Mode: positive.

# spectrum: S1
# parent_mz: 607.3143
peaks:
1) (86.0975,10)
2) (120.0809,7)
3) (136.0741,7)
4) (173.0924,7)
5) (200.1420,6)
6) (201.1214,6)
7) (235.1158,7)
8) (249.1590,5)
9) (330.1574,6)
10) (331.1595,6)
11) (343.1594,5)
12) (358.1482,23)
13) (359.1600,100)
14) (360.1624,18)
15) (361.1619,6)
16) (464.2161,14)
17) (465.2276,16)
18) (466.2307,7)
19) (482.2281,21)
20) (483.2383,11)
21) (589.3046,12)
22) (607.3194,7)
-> C33H43N4O7+; most likely C33H42N4O7 as [M+H]+. No structure assigned. Likely class: Tetrapyrroles and derivatives. RT = 257 s.
Peak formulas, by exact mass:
120.0809 C8H10N+
173.0924 C7H13N2O3+
249.1590 C14H21N2O2+
358.1482 C14H22N4O7+•
359.1600 C19H23N2O5+
464.2161 C26H30N3O5+ (C7H13NO2 lost)
465.2276 C28H33O6+ (C5H10N4O lost)
482.2281 C26H32N3O6+ (C7H11NO lost)
483.2383 C28H35O7+ (C5H8N4 lost)

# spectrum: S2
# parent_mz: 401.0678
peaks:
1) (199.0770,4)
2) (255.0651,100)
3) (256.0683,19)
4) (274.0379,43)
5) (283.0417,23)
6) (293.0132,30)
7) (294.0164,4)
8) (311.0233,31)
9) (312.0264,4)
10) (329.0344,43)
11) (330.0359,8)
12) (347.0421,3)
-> Candidate ion formulas, none certain: C14H18N4O6PS+, score 0.11. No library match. RT = 259 s

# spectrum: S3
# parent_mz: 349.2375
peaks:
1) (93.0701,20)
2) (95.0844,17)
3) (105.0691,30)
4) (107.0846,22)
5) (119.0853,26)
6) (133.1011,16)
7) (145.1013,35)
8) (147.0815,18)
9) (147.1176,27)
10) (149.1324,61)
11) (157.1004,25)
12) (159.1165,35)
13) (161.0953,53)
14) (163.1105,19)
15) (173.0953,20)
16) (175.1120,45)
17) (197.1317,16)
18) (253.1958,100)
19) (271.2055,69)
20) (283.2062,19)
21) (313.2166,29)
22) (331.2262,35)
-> C21H33O4+; most likely C21H32O4 as [M+H]+. No structure assigned. Likely class: Steroids and steroid derivatives. RT = 251 s.
Chance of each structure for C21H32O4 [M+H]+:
CC(=O)C1(O)CCC2C3CCC4CC(O)CCC4(C)C3C(=O)CC21C (0.44)
Alfadolone, CC12CC(=O)C3C(CCC4CC(O)CCC43C)C1CCC2C(=O)CO (0.30)
CC(=O)C1(O)CCC2C3CC(=O)C4CC(O)CCC4(C)C3CCC21C (0.06)
something else (0.20)
Peak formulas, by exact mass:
93.0701 C7H9+
105.0691 C8H9+
107.0846 C8H11+
119.0853 C9H11+
133.1011 C10H13+
145.1013 C11H13+
147.1176 C11H15+
149.1324 C11H17+
157.1004 C12H13+ (C9H20O4 lost)
159.1165 C12H15+ (C9H18O4 lost)
161.0953 C11H13O+ (C10H20O3 lost)
173.0953 C12H13O+ (C9H20O3 lost)
175.1120 C12H15O+ (C9H18O3 lost)
271.2055 C19H27O+ (C2H6O3 lost)
283.2062 C20H27O+ (CH6O3 lost)
313.2166 C21H29O2+ (2 H2O lost)
331.2262 C21H31O3+ (H2O lost)

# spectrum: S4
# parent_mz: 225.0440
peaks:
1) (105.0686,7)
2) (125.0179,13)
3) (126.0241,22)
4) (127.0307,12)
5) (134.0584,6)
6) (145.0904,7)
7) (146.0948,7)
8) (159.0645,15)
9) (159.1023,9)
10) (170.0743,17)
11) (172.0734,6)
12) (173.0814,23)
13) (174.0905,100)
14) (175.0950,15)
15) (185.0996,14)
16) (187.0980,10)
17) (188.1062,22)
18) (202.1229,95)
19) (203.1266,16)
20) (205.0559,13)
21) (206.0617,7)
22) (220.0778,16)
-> Tentative composition C16H5N2+. May be an in-source fragment. Some main peaks are unassigned, so the spectrum may be mixed. RT = 265 s

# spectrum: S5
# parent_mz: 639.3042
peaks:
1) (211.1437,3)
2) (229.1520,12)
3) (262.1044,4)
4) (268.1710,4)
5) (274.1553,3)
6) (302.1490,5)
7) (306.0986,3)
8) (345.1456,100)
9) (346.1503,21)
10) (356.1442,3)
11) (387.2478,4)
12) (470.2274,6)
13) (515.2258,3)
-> C33H43N4O9+; most likely C33H42N4O9 as [M+H]+. No structure assigned. RT = 264 s

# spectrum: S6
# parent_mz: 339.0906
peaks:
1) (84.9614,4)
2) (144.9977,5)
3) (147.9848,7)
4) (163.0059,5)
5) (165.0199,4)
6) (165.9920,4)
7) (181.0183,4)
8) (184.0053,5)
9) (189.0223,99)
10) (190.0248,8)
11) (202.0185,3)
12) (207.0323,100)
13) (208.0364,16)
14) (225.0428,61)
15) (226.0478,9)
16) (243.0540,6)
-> Likely siloxane background ion. RT = 264 s

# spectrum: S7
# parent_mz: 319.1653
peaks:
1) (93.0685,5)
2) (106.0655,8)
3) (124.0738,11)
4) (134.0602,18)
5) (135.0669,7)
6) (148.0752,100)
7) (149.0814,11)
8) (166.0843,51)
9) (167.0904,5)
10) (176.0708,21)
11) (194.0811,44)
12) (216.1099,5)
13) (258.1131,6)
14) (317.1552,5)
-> C17H23N2O4+; most likely C17H22N2O4 as [M+H]+. No structure assigned. RT = 255 s.
Peak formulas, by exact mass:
106.0655 C7H8N+
134.0602 C8H8NO+ (C9H15NO3 lost)
148.0752 C9H10NO+ (C8H13NO3 lost)
176.0708 C10H10NO2+ (C7H13NO2 lost)
194.0811 C10H12NO3+ (C7H11NO lost)
258.1131 C15H16NO3+ (C2H7NO lost)

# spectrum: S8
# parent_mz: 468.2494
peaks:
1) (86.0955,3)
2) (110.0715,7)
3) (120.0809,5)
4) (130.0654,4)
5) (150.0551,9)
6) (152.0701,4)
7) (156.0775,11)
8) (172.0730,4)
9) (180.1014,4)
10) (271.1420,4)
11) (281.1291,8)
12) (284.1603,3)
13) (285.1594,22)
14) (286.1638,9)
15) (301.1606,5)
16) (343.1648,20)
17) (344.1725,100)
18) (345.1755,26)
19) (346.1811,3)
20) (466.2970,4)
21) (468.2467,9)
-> Tentative composition C26H34N3O5+. A better scan would help confirm this. RT = 255 s.
Peak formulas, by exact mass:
110.0715 C5H8N3+
120.0809 C8H10N+
130.0654 C9H8N+
150.0551 C8H8NO2+
152.0701 C8H10NO2+
180.1014 C10H14NO2+
281.1291 C17H17N2O2+ (C9H17NO3 lost)
285.1594 C17H21N2O2+ (C9H13NO3 lost)
343.1648 C19H23N2O4+ (C7H11NO lost)
344.1725 C19H24N2O4+•
468.2467 C26H34N3O5+ (precursor)

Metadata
Organism: Acinonyx jubatus
MS platform: maXis
Material: feces
Method: C18 positive ESI maXis
Health: healthy
Treatment: original diet (Special Beef)
Title: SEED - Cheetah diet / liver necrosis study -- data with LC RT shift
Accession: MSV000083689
